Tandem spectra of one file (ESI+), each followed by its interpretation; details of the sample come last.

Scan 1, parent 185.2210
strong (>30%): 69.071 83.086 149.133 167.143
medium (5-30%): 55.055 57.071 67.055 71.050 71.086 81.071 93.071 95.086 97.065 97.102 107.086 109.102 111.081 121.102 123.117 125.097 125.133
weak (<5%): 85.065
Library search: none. No formula scored well. RT = 16.8 min

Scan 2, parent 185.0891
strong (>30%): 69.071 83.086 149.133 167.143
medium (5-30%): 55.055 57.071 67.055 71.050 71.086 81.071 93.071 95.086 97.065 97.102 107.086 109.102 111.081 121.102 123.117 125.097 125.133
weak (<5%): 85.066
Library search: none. No formula scored well. By mass alone: 125.097 C8H13O+, 123.117 C9H15+, 121.102 C9H13+, 111.081 C7H11O+, 109.102 C8H13+, 107.086 C8H11+, 71.050 C4H7O+. RT = 16.8 min

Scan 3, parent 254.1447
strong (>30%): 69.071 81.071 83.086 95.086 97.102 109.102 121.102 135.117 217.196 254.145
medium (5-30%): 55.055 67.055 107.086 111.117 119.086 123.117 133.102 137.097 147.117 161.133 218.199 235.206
Ion formula probably C12H22NaO4+. The selected precursor is its M+1 isotope peak. RT = 16.8 min

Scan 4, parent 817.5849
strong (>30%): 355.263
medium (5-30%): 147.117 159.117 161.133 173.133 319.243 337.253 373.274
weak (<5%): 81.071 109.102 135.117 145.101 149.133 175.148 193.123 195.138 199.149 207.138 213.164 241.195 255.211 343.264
Ion formula C48H81O10+; adduct and structure open. RT = 16.8 min

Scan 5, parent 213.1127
strong (>30%): 69.071 [C5H9+] 83.086 [C6H11+] 107.086 [C8H11+] 111.081 [C7H11O+] 149.133 167.143
medium (5-30%): 55.055 [C4H7+] 57.071 [C4H9+] 67.055 [C5H7+] 71.050 [C4H7O+] 71.086 [C5H11+] 81.071 [C6H9+] 85.066 [C5H9O+] 93.071 [C7H9+] 95.086 [C7H11+] 97.065 [C6H9O+] 97.102 [C7H13+] 109.102 [C8H13+] 121.102 [C9H13+] 123.117 [C9H15+] 125.097 [C8H13O+] 195.139
Ion formula C11H17O4+; adduct and structure open. RT = 16.8 min

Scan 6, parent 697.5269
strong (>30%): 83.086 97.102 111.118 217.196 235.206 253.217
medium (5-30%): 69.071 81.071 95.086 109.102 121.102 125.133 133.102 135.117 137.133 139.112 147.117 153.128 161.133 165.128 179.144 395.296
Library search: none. Ranked ion formulas (unconfirmed): C40H73O9+ 0.87. The first would be C40H72O9 as [M+H]+. Assuming C40H73O9+: main product ions: 253.217 C16H29O2+, 235.206 C16H27O+, 217.196 C16H25+, 179.144 C12H19O+, 165.128 C11H17O+, 161.133 C12H17+, 153.128 C10H17O+, 147.117 C11H15+, 139.112 C9H15O+, 137.133 C10H17+, 135.117 C10H15+, 133.102 C10H13+, 125.133 C9H17+, 121.102 C9H13+, 111.118 C8H15+, 109.102 C8H13+, 97.102 C7H13+, 95.086 C7H11+, 83.086 C6H11+, 81.071 C6H9+, 69.071 C5H9+. RT = 16.9 min

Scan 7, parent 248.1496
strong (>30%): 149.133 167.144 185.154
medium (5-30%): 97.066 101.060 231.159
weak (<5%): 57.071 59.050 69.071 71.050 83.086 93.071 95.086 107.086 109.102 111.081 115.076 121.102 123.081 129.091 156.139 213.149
Ion formula probably C11H22NO5+. This spectrum alone may not be enough to confirm it. RT = 16.9 min

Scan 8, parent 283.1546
strong (>30%): 81.071 89.060 93.071 95.086 97.066 99.045 107.086 109.065 109.102 111.045 113.060 119.086 121.102 123.081 125.060 137.097 147.081 165.092 247.170 265.181
medium (5-30%): 159.117 205.123
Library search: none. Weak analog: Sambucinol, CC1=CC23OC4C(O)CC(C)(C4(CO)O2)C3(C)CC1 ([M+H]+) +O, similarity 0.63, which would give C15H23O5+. Ranked ion formulas (unconfirmed): C15H23O5+ 0.73. Assuming C15H23O5+: assigned ions: 205.123 C13H17O2+, 165.092 C10H13O2+, 159.117 C12H15+, 147.081 C10H11O+, 137.097 C9H13O+, 125.060 C7H9O2+, 123.081 C8H11O+, 121.102 C9H13+, 119.086 C9H11+, 113.060 C6H9O2+, 111.045 C6H7O2+, 109.102 C8H13+, 109.065 C7H9O+, 107.086 C8H11+, 99.045 C5H7O2+, 97.066 C6H9O+, 95.086 C7H11+, 93.071 C7H9+, 89.060 C4H9O2+, 81.071 C6H9+. Mass differences fit C6H10O4 to 137.097, C6H10O5 to 121.102. RT = 16.9 min

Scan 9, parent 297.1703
strong (>30%): 67.055 [C5H7+] 81.071 [C6H9+] 85.102 [C6H13+] 95.086 [C7H11+] 109.102 [C8H13+] 113.097 [C7H13O+] 123.117 [C9H15+] 133.102 [C10H13+] 149.133 [C11H17+] 261.222 279.233
medium (5-30%): 83.086 [C6H11+] 93.071 [C7H9+] 99.081 [C6H11O+] 107.086 [C8H11+] 121.102 [C9H13+] 135.117 [C10H15+] 137.133 [C10H17+] 147.117 [C11H15+] 167.143 [C11H19O+] 219.139 [C14H19O2+] 243.211
C16H25O5+; most likely C16H24O5 as [M+H]+. No structure assigned. This scan alone may not settle the call. RT = 16.9 min

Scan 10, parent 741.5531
strong (>30%): 279.232 [C18H31O2+]
medium (5-30%): 67.055 [C5H7+] 81.071 [C6H9+] 95.086 [C7H11+] 109.102 [C8H13+] 113.097 [C7H13O+] 123.117 [C9H15+] 137.133 [C10H17+] 149.133 [C11H17+] 195.139 [C12H19O2+] 243.211 [C18H27+] 261.222 [C18H29O+] 280.236 297.243 [C18H33O3+]
weak (<5%): 85.102 121.102 [C9H13+] 133.102 [C10H13+] 141.128 [C9H17O+] 147.117 151.149 [C11H19+] 173.133 209.154
Ion formula probably C42H77O10+. RT = 16.9 min

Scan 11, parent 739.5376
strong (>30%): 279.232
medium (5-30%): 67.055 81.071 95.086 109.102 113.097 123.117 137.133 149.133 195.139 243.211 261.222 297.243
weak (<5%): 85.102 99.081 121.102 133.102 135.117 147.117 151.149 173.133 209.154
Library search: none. Ranked ion formulas (unconfirmed): C42H75O10+ 0.74. The first would be C42H74O10 as [M+H]+. Assuming C42H75O10+: fragment formulas: 297.243 C18H33O3+, 279.232 C18H31O2+, 261.222 C18H29O+, 243.211 C18H27+, 195.139 C12H19O2+, 149.133 C11H17+, 137.133 C10H17+, 133.102 C10H13+, 123.117 C9H15+, 113.097 C7H13O+, 109.102 C8H13+, 95.086 C7H11+, 81.071 C6H9+, 67.055 C5H7+. RT = 16.9 min

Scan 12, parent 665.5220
strong (>30%): 279.233 [C18H31O2+]
medium (5-30%): 67.055 [C5H7+] 81.071 [C6H9+] 85.102 [C6H13+] 95.086 [C7H11+] 109.102 [C8H13+] 113.097 [C7H13O+] 123.117 [C9H15+] 133.102 [C10H13+] 137.133 [C10H17+] 149.133 [C11H17+] 195.139 [C12H19O2+] 243.211 [C18H27+] 261.222 [C18H29O+] 297.243 [C18H33O3+]
weak (<5%): 99.081 [C6H11O+] 121.102 147.117 151.149 [C11H19+] 173.133 177.128 209.154
Ion formula probably C36H73O10+. RT = 17.0 min

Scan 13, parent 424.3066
strong (>30%): 271.170 335.238 [C24H31O+] 353.248 [C24H33O2+] 371.259 [C24H35O3+]
medium (5-30%): 235.149 245.154 253.159 297.186 317.227 389.270 [C24H37O4+]
weak (<5%): 95.086 121.102 209.133 225.164 227.144 285.186 311.202 354.252
Tentatively 7-Ketodeoxycholic acid, CC(CCC(=O)O)C1CCC2C3C(=O)CC4CC(O)CCC4(C)C3CC(O)C12C (C24H38O5, [M+NH4]+). Likely class: Steroids and steroid derivatives. RT = 17.0 min.
Structure candidates for C24H38O5 [M+NH4]+, most likely first: 7-Ketodeoxycholic acid, CC(CCC(=O)O)C1CCC2C3C(=O)CC4CC(O)CCC4(C)C3CC(O)C12C (0.66); something else (0.34)

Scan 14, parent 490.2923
strong (>30%): 86.097 [C5H12N+] 116.071 [C5H10NO2+] 234.149 [C14H20NO2+]
medium (5-30%): 148.022 229.155 [C11H21N2O3+] 262.145 [C15H20NO3+] 356.268
weak (<5%): 69.071 70.066 [C4H8N+] 86.061 149.133 [C11H17+] 175.149 355.264
C26H40N3O6+; most likely C26H39N3O6 as [M+H]+. No structure assigned. Likely class: Carboxylic acids and derivatives. RT = 17.0 min

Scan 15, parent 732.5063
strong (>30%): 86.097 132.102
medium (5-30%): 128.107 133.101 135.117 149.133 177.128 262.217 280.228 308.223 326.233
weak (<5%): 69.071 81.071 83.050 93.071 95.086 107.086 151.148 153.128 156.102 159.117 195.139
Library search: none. Ranked ion formulas (unconfirmed): C42H70NO9+ 0.79. The first would be C42H69NO9 as [M+H]+. Assuming C42H70NO9+: fragments: 326.233 C18H32NO4+, 308.223 C18H30NO3+, 280.228 C17H30NO2+, 262.217 C17H28NO+, 195.139 C12H19O2+, 177.128 C12H17O+, 159.117 C12H15+, 149.133 C11H17+, 135.117 C10H15+, 133.101 C10H13+, 132.102 C6H14NO2+, 128.107 C7H14NO+, 86.097 C5H12N+. RT = 17.0 min

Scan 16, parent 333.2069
strong (>30%): 81.071 [C6H9+] 95.086 [C7H11+] 123.117 [C9H15+] 279.232
medium (5-30%): 67.055 [C5H7+] 83.086 [C6H11+] 85.102 [C6H13+] 99.081 [C6H11O+] 107.086 [C8H11+] 109.102 [C8H13+] 113.097 [C7H13O+] 121.102 [C9H13+] 133.102 [C10H13+] 135.117 [C10H15+] 137.133 [C10H17+] 147.117 [C11H15+] 149.133 [C11H17+] 173.133 [C13H17+] 195.138 [C12H19O2+] 243.211 [C18H27+] 261.222 [C18H29O+] 287.201 [C19H27O2+]
C20H29O4+; most likely C20H28O4 as [M+H]+. No structure assigned. RT = 17.0 min.
Structure candidates for C20H28O4 [M+H]+, most likely first: Gibberellin A12, C=C1CC23CC1CCC2C1(C)CCCC(C)(C(=O)O)C1C3C(=O)O (0.09); pinusolidic acid, C=C1CCC2C(C)(C(=O)O)CCCC2(C)C1CCC1=CCOC1=O (0.03); something else (0.88)

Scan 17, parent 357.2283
strong (>30%): 81.071 [C6H9+] 95.086 [C7H11+] 107.086 [C8H11+] 109.102 [C8H13+] 119.086 [C9H11+] 121.102 [C9H13+] 133.102 [C10H13+] 145.102 [C11H13+] 147.117 [C11H15+] 149.097 [C10H13O+] 159.117 [C12H15+] 163.112 [C11H15O+] 275.201 [C18H27O2+]
medium (5-30%): 93.071 [C7H9+] 123.081 [C8H11O+] 123.117 [C9H15+] 131.086 [C10H11+] 135.117 [C10H15+] 137.097 [C9H13O+] 173.133 [C13H17+] 239.180 [C18H23+] 257.191 [C18H25O+]
C19H33O6+; most likely C19H32O6 as [M+H]+. No structure assigned. RT = 17.0 min

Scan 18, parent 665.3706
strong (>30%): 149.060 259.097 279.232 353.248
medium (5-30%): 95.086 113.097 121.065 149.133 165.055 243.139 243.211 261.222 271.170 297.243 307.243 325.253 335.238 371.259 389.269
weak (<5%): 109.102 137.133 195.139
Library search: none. Ranked ion formulas (unconfirmed): C39H53O9+ 0.66. The first would be C39H52O9 as [M+H]+. Assuming C39H53O9+: peaks explained: 389.269 C24H37O4+, 371.259 C24H35O3+, 353.248 C24H33O2+, 335.238 C24H31O+, 307.243 C23H31+, 297.243 C18H33O3+, 279.232 C18H31O2+, 271.170 C18H23O2+, 261.222 C18H29O+, 259.097 C15H15O4+, 243.211 C18H27+, 243.139 C16H19O2+, 195.139 C12H19O2+, 165.055 C9H9O3+, 149.133 C11H17+, 149.060 C9H9O2+, 137.133 C10H17+, 121.065 C8H9O+, 113.097 C7H13O+, 109.102 C8H13+, 95.086 C7H11+. RT = 17.1 min

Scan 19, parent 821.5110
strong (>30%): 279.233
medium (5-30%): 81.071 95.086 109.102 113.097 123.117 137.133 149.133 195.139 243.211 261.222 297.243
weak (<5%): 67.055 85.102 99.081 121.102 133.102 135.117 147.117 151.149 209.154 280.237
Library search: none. No formula scored well. By mass alone: 149.133 C11H17+, 137.133 C10H17+, 123.117 C9H15+, 113.097 C7H13O+, 109.102 C8H13+, 95.086 C7H11+, 81.071 C6H9+. RT = 17.1 min

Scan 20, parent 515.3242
strong (>30%): 112.113 [C7H14N+] 259.181 [C16H23N2O+]
medium (5-30%): 86.097 [C5H12N+] 116.071 [C5H10NO2+] 146.097 [C10H12N+] 229.155 [C11H21N2O3+] 287.176 [C17H23N2O2+]
weak (<5%): 231.186 260.184
C28H43N4O5+; most likely C28H42N4O5 as [M+H]+. No structure assigned. RT = 17.1 min

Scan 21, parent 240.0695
strong (>30%): 123.081 [C8H11O+] 192.066 [C10H10NO3+] 240.070 [C11H14NO3S+ precursor]
medium (5-30%): 101.060 [C5H9O2+] 121.102 [C9H13+] 122.105 124.084 139.112 163.112 181.123 194.118
weak (<5%): 95.086 [C7H11+] 102.064 109.102 161.134 164.116 182.127 203.144 204.147 213.092 221.154 222.158
Ion formula probably C11H14NO3S+. RT = 17.1 min

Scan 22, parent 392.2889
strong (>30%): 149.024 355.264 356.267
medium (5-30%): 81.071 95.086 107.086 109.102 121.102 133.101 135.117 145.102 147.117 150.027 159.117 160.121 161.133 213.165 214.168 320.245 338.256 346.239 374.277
C24H39O4+; most likely C24H38O4 as [M+H]+. No structure assigned. Likely class: Steroids and steroid derivatives. The selected precursor is its M+1 isotope peak. RT = 17.1 min

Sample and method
Sample origin: Mus musculus
Mass spectrometer: Q-Exactive
Study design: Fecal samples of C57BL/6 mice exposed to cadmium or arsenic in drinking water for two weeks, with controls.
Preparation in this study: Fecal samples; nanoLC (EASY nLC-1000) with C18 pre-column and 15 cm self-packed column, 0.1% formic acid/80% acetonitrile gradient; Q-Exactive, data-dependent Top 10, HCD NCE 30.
Sample: material: feces; time: 2 weeks exposure; medium: drinking water; method: nanoLC Q-Exactive positive DDA; strain: C57BL/6
Data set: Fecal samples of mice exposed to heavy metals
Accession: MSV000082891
